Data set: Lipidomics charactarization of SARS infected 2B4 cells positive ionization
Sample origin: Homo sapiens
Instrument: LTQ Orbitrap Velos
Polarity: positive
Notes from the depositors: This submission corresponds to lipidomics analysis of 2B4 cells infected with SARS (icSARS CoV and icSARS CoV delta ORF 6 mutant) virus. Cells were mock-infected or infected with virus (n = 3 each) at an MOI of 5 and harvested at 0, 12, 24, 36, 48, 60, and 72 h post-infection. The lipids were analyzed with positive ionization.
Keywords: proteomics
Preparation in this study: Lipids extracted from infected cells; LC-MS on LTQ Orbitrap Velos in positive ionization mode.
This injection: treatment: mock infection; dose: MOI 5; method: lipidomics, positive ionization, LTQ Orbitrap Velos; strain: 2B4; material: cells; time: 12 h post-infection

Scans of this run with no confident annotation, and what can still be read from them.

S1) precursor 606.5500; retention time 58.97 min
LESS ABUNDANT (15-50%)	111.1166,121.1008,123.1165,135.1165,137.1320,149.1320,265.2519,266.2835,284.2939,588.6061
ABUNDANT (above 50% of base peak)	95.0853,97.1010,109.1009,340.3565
Small ions: 149.1320 C11H17+, 137.1320 C10H17+, 135.1165 C10H15+, 123.1165 C9H15+, 121.1008 C9H13+, 111.1166 C8H15+, 109.1009 C8H13+, 97.1010 C7H13+, 95.0853 C7H11+. No confident formula. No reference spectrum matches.

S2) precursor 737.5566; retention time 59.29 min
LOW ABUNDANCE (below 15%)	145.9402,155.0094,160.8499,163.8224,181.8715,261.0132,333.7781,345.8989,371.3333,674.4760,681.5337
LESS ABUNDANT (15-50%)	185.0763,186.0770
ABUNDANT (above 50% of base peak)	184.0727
Likely the lipid SM 37:5;O2 (C42H77N2O6P, [M+H]+).
Annotated peaks: m/z 184.0727 C5H15NO4P+; m/z 155.0094 C3H8O5P+

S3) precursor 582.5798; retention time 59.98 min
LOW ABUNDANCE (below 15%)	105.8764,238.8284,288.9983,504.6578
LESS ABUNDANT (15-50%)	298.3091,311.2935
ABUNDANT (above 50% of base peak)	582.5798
Best ion formula, uncertain: C37H76NO3+.
Annotated peaks: m/z 582.5798 C37H76NO3+ precursor; m/z 311.2935 C20H39O2+; m/z 298.3091 C19H40NO+

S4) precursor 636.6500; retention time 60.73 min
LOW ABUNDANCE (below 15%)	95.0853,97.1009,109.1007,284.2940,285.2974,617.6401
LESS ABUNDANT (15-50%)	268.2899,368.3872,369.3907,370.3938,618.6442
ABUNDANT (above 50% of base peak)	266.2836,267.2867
Likely inorganic or metal-containing ion. This scan alone may not settle the call.

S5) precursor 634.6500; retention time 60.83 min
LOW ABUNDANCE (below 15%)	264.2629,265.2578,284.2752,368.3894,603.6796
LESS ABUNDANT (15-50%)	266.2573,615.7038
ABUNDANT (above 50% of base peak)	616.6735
Likely inorganic or metal-containing ion.

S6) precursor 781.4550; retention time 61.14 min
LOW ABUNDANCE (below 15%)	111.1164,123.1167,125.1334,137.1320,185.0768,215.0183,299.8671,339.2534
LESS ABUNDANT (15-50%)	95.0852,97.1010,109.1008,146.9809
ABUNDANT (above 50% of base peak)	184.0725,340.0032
Small ions: 137.1320 C10H17+, 123.1167 C9H15+, 111.1164 C8H15+, 109.1008 C8H13+, 97.1010 C7H13+, 95.0852 C7H11+. No confident formula. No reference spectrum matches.

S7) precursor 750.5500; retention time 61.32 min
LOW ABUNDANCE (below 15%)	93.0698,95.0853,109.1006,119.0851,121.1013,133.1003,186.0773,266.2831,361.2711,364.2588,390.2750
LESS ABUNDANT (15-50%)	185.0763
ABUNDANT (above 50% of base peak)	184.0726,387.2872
Small ions: 133.1003 C10H13+, 121.1013 C9H13+, 119.0851 C9H11+, 109.1006 C8H13+, 95.0853 C7H11+, 93.0698 C7H9+. No confident formula. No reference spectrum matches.

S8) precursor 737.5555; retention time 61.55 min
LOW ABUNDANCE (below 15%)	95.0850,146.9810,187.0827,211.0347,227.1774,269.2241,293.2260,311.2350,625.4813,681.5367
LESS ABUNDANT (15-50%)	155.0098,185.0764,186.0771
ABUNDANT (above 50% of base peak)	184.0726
Likely the lipid SM 37:5;O2 (C42H77N2O6P, [M+H]+).
Annotated peaks: m/z 311.2350 C22H31O+; m/z 293.2260 C22H29+; m/z 184.0726 C5H15NO4P+; m/z 155.0098 C3H8O5P+; m/z 95.0850 C7H11+

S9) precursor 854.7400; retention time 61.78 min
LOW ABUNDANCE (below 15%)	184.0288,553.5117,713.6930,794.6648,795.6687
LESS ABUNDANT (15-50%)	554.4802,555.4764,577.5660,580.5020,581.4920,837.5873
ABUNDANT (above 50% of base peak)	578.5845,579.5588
The ion is C51H100NO8+. Class: Glycerolipids. This scan alone may not settle the call.
Annotated peaks: m/z 795.6687 C48H91O8+ (loss of C3H9N); m/z 578.5845 C38H76NO2+

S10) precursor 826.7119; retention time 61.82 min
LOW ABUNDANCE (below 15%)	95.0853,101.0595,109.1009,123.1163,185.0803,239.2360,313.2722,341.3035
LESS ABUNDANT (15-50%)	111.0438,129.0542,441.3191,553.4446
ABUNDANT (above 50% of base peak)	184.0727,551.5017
Small ions: 129.0542 C6H9O3+, 123.1163 C9H15+, 111.0438 C6H7O2+, 109.1009 C8H13+, 101.0595 C5H9O2+, 95.0853 C7H11+. No confident formula. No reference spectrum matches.

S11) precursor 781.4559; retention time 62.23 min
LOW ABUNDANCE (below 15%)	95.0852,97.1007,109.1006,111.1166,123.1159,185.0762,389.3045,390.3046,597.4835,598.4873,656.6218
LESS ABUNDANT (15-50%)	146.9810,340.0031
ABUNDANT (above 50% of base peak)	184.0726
Small ions: 123.1159 C9H15+, 109.1006 C8H13+, 97.1007 C7H13+, 95.0852 C7H11+. No confident formula. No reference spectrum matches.

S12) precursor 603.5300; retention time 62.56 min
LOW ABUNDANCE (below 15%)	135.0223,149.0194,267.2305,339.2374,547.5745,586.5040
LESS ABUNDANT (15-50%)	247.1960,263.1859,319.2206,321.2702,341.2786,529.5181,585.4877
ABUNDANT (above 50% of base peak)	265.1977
The ion is C39H71O4+. This scan alone may not settle the call.

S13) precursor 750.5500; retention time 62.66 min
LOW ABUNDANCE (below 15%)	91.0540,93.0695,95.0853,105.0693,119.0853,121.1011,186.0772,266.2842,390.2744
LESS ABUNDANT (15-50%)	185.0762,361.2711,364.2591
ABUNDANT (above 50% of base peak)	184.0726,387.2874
Small ions: 121.1011 C9H13+, 119.0853 C9H11+, 105.0693 C8H9+, 95.0853 C7H11+, 93.0695 C7H9+, 91.0540 C7H7+. No confident formula. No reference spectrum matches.

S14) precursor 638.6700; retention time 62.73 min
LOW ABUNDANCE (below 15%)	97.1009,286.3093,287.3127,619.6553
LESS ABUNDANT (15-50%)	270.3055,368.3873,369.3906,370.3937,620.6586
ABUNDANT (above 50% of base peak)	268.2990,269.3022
Likely inorganic or metal-containing ion. This scan alone may not settle the call.

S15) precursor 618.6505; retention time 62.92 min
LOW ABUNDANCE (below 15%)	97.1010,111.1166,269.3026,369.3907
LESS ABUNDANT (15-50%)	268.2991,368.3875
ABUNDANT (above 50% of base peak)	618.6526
C42H84NO+; most likely C42H83NO as [M+H]+. No structure assigned.
Annotated peaks: m/z 618.6526 C42H84NO+ precursor; m/z 368.3875 C24H50NO+; m/z 268.2991 C18H38N+; m/z 111.1166 C8H15+; m/z 97.1010 C7H13+
Possible structures for C42H83NO [M+H]+ (probability): N-[(Z)-octadec-9-enyl]tetracosanamide, CCCCCCCCC=CCCCCCCCCNC(=O)CCCCCCCCCCCCCCCCCCCCCCC, p=0.50; not listed, p=0.50
